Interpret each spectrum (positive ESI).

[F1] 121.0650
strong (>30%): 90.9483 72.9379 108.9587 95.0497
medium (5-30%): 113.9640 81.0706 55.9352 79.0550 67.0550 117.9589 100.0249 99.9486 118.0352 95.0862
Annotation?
Composition C8H9O+; not identified further. This scan alone may not settle the call. Some main peaks are unassigned, so the spectrum may be mixed. Eluted at 2.7 min.

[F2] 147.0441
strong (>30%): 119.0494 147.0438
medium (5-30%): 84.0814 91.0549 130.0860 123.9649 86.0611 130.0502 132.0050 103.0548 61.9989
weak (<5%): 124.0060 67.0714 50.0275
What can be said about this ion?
Precursor loses CO to 119.0494. Fragments with one fitting formula: 103.0548 C8H7+, 91.0549 C7H7+, 84.0814 C5H10N+. Often a marker: 91.0549 (benzyl or tropylium), 84.0814 (lysine or pipecolate immonium); isomers are possible. Eluted at 2.8 min.

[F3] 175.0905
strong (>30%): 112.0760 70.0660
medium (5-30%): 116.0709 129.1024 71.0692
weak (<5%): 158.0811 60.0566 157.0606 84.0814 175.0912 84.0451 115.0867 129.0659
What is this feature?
Tentative composition C6H12N3O3+. What was isolated is the M+1 isotope of that ion. Eluted at 2.1 min.

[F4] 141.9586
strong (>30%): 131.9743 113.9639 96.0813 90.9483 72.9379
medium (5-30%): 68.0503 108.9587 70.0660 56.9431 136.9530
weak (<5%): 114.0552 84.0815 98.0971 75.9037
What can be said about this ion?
Reads as inorganic or metal-containing ion. Eluted at 2.7 min.

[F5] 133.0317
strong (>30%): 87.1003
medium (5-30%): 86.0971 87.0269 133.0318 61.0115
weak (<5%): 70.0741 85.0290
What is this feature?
Precursor loses CH2O2 to 87.0269. Eluted at 2.6 min.

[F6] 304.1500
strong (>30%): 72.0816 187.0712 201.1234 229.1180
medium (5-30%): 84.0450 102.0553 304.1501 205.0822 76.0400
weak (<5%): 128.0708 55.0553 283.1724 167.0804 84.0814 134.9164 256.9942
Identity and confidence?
Tentatively Val-Glu-Gly, CC(C)C(N)C(=O)NC(CCC(=O)O)C(=O)NCC(=O)O or a related isomer (C12H21N3O6, [M+H]+). Class: Polypeptides. Eluted at 2.4 min.
Possible structures for C12H21N3O6 [M+H]+ (probability): Val-Glu-Gly, CC(C)C(N)C(=O)NC(CCC(=O)O)C(=O)NCC(=O)O: 0.68 | other: 0.32
Peak formulas, by exact mass: 304.1501 precursor | 205.0822 C7H13N2O5+ (loss of C5H9NO) | 201.1234 C9H17N2O3+ (loss of C3H5NO3) | 187.0712 C7H11N2O4+ (loss of C5H11NO2) | 128.0708 C6H10NO2+ (loss of C6H12N2O4) | 102.0553 C4H8NO2+ | 84.0450 C4H6NO+ | 76.0400 C2H6NO2+ | 72.0816 C4H10N+ | 55.0553 C4H7+

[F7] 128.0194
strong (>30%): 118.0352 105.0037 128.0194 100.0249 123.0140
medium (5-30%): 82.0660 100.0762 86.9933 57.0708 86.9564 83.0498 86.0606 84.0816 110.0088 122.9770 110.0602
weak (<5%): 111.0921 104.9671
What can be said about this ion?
Likely magnesium adduct ion: MgC3H6NO3+. Eluted at 1.6 min.

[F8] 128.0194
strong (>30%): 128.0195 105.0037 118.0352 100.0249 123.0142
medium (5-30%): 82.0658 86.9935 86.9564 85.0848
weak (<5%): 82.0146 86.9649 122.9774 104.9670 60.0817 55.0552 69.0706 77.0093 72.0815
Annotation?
Likely magnesium adduct ion: MgC3H6NO3+. Eluted at 1.8 min.

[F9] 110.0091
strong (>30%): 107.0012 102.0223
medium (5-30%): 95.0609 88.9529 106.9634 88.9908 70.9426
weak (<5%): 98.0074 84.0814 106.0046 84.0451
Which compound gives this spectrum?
Likely magnesium adduct ion: MgC3H4NO2+. This scan alone may not settle the call. Eluted at 1.6 min.

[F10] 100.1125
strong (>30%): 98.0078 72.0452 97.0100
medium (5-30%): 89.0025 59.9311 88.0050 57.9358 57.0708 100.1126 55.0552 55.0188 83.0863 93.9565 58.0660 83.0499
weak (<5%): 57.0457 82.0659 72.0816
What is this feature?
Fragments with one fitting formula: 83.0863 C6H11+. Eluted at 1.6 min.

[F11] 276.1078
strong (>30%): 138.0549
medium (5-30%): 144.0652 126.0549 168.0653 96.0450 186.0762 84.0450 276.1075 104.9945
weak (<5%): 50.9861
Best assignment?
[M+H-H2O]+ of C11H19NO8; probably N-Acetylmuramic Acid, CC(=O)NC1C(O)OC(CO)C(O)C1OC(C)C(=O)O or a near isomer. Eluted at 2.7 min.
Possible structures (probability): N-Acetylmuramic Acid, CC(=O)NC1C(O)OC(CO)C(O)C1OC(C)C(=O)O as [M+H-H2O]+: 0.46 | CC(O)=NC1C2OCC(O2)C(O)C1OC(C)C(=O)O as [M+H]+: 0.13 | other: 0.41
Peak formulas, by exact mass: 276.1075 precursor | 186.0762 C8H12NO4+ (loss of C3H6O3) | 168.0653 C8H10NO3+ (loss of C3H8O4) | 144.0652 C6H10NO3+ (loss of C5H8O4) | 138.0549 C7H8NO2+ (loss of C4H10O5) | 126.0549 C6H8NO2+ (loss of C5H10O5) | 96.0450 C5H6NO+ (loss of C6H12O6) | 84.0450 C4H6NO+ (loss of C7H12O6)

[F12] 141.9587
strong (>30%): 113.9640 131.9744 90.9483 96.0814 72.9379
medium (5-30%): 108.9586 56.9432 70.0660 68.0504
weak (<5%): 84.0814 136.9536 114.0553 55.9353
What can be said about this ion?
Reads as inorganic or metal-containing ion. Eluted at 2.9 min.

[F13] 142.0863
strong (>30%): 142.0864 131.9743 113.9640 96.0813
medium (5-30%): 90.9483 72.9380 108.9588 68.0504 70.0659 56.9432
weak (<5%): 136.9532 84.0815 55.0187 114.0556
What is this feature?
Tentative composition C7H12NO2+. Some main peaks are unassigned, so the spectrum may be mixed. Eluted at 2.8 min.

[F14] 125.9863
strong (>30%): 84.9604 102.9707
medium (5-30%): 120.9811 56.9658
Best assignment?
Likely calcium adduct ion: CaC3H4NO2+. Eluted at 1.8 min.

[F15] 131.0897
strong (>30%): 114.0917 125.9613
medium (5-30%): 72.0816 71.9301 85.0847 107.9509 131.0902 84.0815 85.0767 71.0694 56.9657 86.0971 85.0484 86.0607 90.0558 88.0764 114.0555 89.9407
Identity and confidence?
Tentative composition C6H12NO2+. What was isolated is the M+1 isotope of that ion. Eluted at 2.2 min.

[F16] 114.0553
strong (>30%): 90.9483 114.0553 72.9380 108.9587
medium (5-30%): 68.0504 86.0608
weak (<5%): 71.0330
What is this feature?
Tentative composition C5H8NO2+. Some main peaks are unassigned, so the spectrum may be mixed. Eluted at 2.8 min.

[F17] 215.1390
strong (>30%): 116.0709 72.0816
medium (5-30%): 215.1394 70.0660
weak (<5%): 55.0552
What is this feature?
[M+H]+ of C10H18N2O3; probably Valylproline, CC(C)C(N)C(=O)N1CCCC1C(=O)O or a near isomer. Class: Carboxylic acids and derivatives. Eluted at 2.7 min.
Possible structures for C10H18N2O3 [M+H]+ (probability): Valylproline, CC(C)C(N)C(=O)N1CCCC1C(=O)O: 0.77 | other: 0.23
Peak formulas, by exact mass: 215.1394 precursor | 116.0709 C5H10NO2+ (loss of C5H9NO) | 72.0816 C4H10N+ (loss of C6H9NO3) | 70.0660 C4H8N+ (loss of C6H11NO3)

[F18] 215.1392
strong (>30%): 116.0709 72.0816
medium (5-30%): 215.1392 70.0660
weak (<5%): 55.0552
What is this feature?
[M+H]+ of C10H18N2O3; probably Valylproline, CC(C)C(N)C(=O)N1CCCC1C(=O)O or a near isomer. Class: Carboxylic acids and derivatives. Eluted at 2.9 min.
Possible structures for C10H18N2O3 [M+H]+ (probability): Valylproline, CC(C)C(N)C(=O)N1CCCC1C(=O)O: 0.77 | other: 0.23
Peak formulas, by exact mass: 215.1392 precursor | 116.0709 C5H10NO2+ (loss of C5H9NO) | 72.0816 C4H10N+ (loss of C6H9NO3) | 70.0660 C4H8N+ (loss of C6H11NO3)

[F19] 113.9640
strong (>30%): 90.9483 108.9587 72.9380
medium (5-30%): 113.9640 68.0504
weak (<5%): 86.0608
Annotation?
Likely iron adduct ion: FeC2H4NO+. Eluted at 2.8 min.

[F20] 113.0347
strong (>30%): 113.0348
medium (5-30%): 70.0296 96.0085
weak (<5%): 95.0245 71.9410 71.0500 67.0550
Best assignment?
Likely Uracil, O=c1cc[nH]c(=O)[nH]1 (C4H4N2O2, [M+H]+). Class: Diazines. Eluted at 2.6 min.
Possible structures for C4H4N2O2 [M+H]+ (probability): Uracil, O=c1cc[nH]c(=O)[nH]1: 0.79 | other: 0.21
Peak formulas, by exact mass: 113.0348 precursor | 96.0085 C4H2NO2+ (loss of NH3) | 95.0245 C4H3N2O+ (loss of H2O) | 70.0296 C3H4NO+ (loss of HNCO)

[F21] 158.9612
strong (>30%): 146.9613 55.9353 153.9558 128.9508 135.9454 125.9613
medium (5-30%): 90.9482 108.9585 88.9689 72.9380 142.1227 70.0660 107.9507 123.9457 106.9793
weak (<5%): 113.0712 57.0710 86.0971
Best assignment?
Reads as inorganic or metal-containing ion. Eluted at 2.6 min.

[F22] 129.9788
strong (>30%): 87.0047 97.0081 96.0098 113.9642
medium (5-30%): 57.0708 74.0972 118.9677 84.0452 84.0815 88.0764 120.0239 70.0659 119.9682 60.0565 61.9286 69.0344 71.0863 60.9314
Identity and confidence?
No confident match or formula. Eluted at 1.6 min.

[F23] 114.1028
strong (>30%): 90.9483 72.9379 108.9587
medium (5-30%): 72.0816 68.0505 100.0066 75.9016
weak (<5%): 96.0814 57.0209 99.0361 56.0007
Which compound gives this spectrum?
Tentative composition C5H12N3+. Some main peaks are unassigned, so the spectrum may be mixed. Eluted at 1.5 min.

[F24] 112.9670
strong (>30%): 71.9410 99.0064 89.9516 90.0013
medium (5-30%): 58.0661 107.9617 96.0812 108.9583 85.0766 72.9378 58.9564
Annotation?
Reads as inorganic or metal-containing ion. This scan alone may not settle the call. Eluted at 1.5 min.

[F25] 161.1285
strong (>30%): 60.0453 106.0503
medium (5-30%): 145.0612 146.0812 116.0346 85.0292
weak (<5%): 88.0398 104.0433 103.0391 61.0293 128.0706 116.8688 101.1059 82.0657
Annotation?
Tentative composition C7H17N2O2+. Eluted at 1.9 min.
Peak formulas, by exact mass: 88.0398 C3H6NO2+ (loss of C4H11N) | 85.0292 C4H5O2+ (loss of C3H12N2) | 60.0453 C2H6NO+ (loss of C5H11NO)

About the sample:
Mass spectrometer: Q Exactive
Study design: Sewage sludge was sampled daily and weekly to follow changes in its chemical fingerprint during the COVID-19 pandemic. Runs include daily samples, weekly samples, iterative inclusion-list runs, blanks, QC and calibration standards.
Material: sewage sludge
Method: iterative inclusion list acquisition
Study: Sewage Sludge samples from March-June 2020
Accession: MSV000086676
